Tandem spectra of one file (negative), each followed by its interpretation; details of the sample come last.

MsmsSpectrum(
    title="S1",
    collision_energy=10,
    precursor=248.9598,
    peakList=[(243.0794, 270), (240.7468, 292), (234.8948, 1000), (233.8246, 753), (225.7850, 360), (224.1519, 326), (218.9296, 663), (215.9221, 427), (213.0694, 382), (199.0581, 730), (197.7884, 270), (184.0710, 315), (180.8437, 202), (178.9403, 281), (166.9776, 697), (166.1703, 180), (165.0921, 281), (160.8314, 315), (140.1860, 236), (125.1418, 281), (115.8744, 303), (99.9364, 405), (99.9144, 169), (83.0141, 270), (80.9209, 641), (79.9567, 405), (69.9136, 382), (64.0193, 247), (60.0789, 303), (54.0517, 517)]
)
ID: Formula: undetermined. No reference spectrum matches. Retention 13.6 min.

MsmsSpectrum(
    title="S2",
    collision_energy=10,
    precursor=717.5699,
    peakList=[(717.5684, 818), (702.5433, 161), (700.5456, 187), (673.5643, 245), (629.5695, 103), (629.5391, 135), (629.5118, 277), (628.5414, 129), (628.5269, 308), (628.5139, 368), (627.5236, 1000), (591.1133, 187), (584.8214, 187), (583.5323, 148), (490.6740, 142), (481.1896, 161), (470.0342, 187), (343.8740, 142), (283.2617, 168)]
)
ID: Neutral losses: NH3 to 700.5456. Tentative formulas, best first: C43H77N2O6-, score 0.11. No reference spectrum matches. Retention 13.6 min.

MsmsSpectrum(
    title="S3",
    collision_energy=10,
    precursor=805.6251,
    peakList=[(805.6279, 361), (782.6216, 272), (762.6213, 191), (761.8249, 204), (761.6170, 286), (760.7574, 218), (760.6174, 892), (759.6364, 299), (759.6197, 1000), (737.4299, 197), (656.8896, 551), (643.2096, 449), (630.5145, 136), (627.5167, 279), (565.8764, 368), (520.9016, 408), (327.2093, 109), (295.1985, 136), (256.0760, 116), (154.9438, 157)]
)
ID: Neutral losses: HNCO to 762.6213, CH2O2 to 759.6197. Formula: undetermined. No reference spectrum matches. Retention 13.6 min.

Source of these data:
Acquired on: Waters SYNAPT G2-S
